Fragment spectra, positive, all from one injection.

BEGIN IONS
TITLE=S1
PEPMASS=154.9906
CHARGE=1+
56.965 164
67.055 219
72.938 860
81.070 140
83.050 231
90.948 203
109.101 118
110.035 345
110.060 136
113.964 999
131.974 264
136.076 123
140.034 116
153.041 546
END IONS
Probably not a sample metabolite as such: iron adduct ion, FeC4H7N2O+. Retention time: 2.0 min.

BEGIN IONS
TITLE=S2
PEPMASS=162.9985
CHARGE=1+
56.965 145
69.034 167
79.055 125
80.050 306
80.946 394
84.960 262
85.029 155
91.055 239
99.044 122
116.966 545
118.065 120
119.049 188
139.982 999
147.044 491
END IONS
Reads as inorganic or metal-containing ion. This scan alone may not settle the call. Retention time: 2.1 min.

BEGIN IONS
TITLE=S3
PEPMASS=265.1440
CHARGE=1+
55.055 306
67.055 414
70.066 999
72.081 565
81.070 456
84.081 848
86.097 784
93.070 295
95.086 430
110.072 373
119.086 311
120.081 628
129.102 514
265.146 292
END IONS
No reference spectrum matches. Formula candidates: C16H17N4+ 0.27. Neutral losses: C6H10O4 to 119.086. Fragments with one fitting formula: 120.081 C8H10N+, 119.086 C9H11+, 110.072 C5H8N3+, 95.086 C7H11+, 93.070 C7H9+, 86.097 C5H12N+, 84.081 C5H10N+, 81.070 C6H9+, 72.081 C4H10N+, 70.066 C4H8N+, 67.055 C5H7+, 55.055 C4H7+. Retention time: 2.1 min.

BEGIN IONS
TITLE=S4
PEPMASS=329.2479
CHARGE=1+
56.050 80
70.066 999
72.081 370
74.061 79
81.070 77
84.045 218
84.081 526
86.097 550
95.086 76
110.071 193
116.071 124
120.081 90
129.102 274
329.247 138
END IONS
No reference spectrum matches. Formula: undetermined. Fragments with one fitting formula: 120.081 C8H10N+, 116.071 C5H10NO2+, 110.071 C5H8N3+, 95.086 C7H11+, 86.097 C5H12N+, 84.081 C5H10N+, 84.045 C4H6NO+, 81.070 C6H9+, 74.061 C3H8NO+, 72.081 C4H10N+, 70.066 C4H8N+, 56.050 C3H6N+. Retention time: 2.1 min.

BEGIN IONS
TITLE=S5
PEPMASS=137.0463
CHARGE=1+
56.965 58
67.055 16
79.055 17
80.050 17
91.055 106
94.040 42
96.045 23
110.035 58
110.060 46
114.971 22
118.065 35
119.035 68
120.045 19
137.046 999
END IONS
Likely formula C5H4N4O ([M+H]+, ion C5H5N4O+). Retention time: 2.1 min.

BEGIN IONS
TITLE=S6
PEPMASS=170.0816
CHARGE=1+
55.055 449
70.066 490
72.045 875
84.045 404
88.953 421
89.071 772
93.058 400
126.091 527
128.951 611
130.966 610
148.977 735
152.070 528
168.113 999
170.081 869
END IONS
Ion formula probably C8H12NO3+. Retention time: 2.1 min.
Peak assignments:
  55.055 C4H7+
  70.066 C4H8N+
  72.045 C3H6NO+
  84.045 C4H6NO+
  93.058 C6H7N+•
  126.091 C7H12NO+
  152.070 C8H10NO2+
  170.081 precursor

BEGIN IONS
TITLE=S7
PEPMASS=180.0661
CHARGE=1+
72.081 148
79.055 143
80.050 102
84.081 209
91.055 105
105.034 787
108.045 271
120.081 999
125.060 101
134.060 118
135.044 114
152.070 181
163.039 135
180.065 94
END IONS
Ion formula probably C9H10NO3+. This scan alone may not settle the call. Retention time: 2.1 min.
Possible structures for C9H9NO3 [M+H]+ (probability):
  22% Hippuric acid, O=C(O)CNC(=O)c1ccccc1
  78% something else
Peak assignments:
  79.055 C6H7+
  80.050 C5H6N+
  91.055 C7H7+
  105.034 C7H5O+
  108.045 C6H6NO+
  125.060 C7H9O2+
  134.060 C8H8NO+
  135.044 C8H7O2+
  152.070 C8H10NO2+
  163.039 C9H7O3+
  180.065 precursor

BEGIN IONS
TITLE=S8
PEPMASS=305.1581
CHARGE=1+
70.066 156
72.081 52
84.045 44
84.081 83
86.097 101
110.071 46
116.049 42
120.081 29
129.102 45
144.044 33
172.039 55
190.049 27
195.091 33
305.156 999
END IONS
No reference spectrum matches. Formula: undetermined. Fragments with one fitting formula: 120.081 C8H10N+, 110.071 C5H8N3+, 86.097 C5H12N+, 84.081 C5H10N+, 84.045 C4H6NO+, 72.081 C4H10N+, 70.066 C4H8N+. Retention time: 2.2 min.

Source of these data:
Source: Mus musculus
MS platform: Q Exactive Plus
Study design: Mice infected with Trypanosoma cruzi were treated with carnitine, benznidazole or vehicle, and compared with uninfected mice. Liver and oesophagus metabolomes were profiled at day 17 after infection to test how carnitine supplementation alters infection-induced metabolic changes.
Strain: C3H/HeJ
Treatment: infected, vehicle (water)
Time: 17 days after infection
Health: acute Chagas disease
Material: oesophagus
Method: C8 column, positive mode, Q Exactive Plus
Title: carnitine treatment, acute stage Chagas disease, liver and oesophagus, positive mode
